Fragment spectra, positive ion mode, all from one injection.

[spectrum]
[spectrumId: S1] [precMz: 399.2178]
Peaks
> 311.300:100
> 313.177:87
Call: Tentative composition C19H36NaO5S+. A better scan would help confirm this. Observed at 341 s.

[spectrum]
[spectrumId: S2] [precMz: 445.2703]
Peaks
> 231.077:100 C12H11N2O3+
> 185.071:61 C11H9N2O+
> 213.067:21 C12H9N2O2+
> 232.079:12
> 259.074:11
> 187.088:9 C11H11N2O+
> 158.060:9 C10H8NO+
> 186.075:8
> 399.264:7
> 170.059:5
> 214.069:4
> 417.278:4
> 242.044:3
> 233.092:3
> 132.044:3
> 445.268:3 precursor
> 215.084:2
> 400.267:2
> 418.272:2
> 205.097:1
> 188.089:1
> 159.054:1
Call: Likely formula C25H36N2O5 ([M+H]+, ion C25H37N2O5+). Estimated probability 0.71. Observed at 320 s.

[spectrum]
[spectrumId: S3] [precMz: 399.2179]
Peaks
> 121.064:100 C8H9O+
> 315.157:72
Call: Tentative composition C19H36NaO5S+. A better scan would help confirm this. Estimated probability 0.69. Observed at 343 s.

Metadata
Source: Escherichia coli
MS platform: impact HD
This injection: extract: methanol-water (4:1)
Study: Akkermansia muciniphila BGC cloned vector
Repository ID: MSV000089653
